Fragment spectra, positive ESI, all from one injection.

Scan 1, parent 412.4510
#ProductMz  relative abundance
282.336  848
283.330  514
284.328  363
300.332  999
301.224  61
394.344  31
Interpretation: Ion formula C27H58NO+; adduct and structure open. This scan alone may not settle the call. Much of the strong signal is not assigned to this ion. RT = 66.9 min

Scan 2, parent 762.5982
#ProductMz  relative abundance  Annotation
184.017  999  C7H7NO3P+
185.002  75
577.739  56
621.809  105
744.929  95
745.927  40
Interpretation: A weak lead: PC 34:0, C42H84NO8P, [M+H]+. This scan alone may not settle the call. (p = 0.62). RT = 67.3 min

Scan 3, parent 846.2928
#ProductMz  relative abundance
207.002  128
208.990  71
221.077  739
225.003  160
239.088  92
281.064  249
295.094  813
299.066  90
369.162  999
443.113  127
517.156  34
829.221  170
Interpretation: Reads as siloxane background ion. This scan alone may not settle the call. (p = 0.93). RT = 66.5 min

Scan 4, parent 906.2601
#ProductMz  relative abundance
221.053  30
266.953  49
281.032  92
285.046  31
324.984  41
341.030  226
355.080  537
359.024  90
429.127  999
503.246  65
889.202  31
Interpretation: Reads as siloxane background ion. This scan alone may not settle the call. (p = 0.93). RT = 66.4 min

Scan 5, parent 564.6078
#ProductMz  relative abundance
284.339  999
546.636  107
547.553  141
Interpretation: Ion formula C38H78NO+; adduct and structure open. This scan alone may not settle the call. RT = 66.8 min

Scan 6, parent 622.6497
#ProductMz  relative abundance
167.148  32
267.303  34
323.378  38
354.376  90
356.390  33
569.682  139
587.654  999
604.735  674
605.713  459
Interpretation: Ion formula C41H84NO2+; adduct and structure open. This scan alone may not settle the call. Much of the strong signal is not assigned to this ion. RT = 66.6 min

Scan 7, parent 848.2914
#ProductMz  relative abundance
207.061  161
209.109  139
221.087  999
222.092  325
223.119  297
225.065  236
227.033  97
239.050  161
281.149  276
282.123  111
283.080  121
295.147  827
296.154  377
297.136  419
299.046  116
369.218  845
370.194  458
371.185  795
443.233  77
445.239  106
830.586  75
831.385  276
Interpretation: Reads as siloxane background ion. This scan alone may not settle the call. (p = 0.93). RT = 66.5 min

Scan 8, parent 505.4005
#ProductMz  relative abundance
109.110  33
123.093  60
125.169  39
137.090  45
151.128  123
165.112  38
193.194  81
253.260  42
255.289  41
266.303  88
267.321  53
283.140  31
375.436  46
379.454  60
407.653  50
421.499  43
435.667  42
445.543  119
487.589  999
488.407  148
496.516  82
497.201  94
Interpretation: Tentative composition C30H53N2O4+. This scan alone may not settle the call. Much of the strong signal is not assigned to this ion. RT = 66.9 min

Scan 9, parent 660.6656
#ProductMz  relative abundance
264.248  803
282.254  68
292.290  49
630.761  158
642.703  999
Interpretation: Tentative composition C44H86NO2+. This scan alone may not settle the call. Much of the strong signal is not assigned to this ion. RT = 67.1 min

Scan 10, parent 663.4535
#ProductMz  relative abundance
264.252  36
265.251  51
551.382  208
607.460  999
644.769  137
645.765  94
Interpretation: Ion formula C42H64O4P+; adduct and structure open. This scan alone may not settle the call. RT = 67.1 min

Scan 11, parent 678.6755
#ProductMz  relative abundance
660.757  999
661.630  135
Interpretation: Tentative composition C44H88NO3+. This scan alone may not settle the call. Much of the strong signal is not assigned to this ion. RT = 67.2 min

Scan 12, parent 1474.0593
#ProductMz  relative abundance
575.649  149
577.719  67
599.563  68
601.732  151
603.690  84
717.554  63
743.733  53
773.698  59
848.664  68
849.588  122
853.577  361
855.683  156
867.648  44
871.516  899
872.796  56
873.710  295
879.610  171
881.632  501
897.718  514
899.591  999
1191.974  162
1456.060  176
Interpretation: Tentative composition C81H152NO17P2+. What was isolated is the M+1 isotope of that ion. RT = 66.9 min

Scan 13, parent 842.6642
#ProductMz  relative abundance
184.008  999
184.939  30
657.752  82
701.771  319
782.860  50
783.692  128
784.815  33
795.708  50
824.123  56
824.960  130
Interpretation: Tentative composition C48H93NO8P+. (p = 0.59). RT = 67.0 min

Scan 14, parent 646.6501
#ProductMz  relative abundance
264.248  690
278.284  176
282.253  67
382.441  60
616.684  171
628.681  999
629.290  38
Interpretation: Ion formula C43H84NO2+; adduct and structure open. This scan alone may not settle the call. Much of the strong signal is not assigned to this ion. RT = 66.5 min

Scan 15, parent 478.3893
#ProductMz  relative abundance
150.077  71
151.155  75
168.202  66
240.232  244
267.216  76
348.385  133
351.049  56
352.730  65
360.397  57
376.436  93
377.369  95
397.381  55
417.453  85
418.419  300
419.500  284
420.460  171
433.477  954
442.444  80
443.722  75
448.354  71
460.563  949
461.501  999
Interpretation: Tentative composition C29H52NO4+. This scan alone may not settle the call. RT = 66.3 min

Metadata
Organism: Homo sapiens
Instrument: LTQ Orbitrap Velos
Study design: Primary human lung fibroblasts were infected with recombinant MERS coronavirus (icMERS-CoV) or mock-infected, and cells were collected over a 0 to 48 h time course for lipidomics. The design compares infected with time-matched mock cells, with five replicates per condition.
Time: 24 h
Material: primary lung fibroblasts
Treatment: icMERS-CoV infection
Method: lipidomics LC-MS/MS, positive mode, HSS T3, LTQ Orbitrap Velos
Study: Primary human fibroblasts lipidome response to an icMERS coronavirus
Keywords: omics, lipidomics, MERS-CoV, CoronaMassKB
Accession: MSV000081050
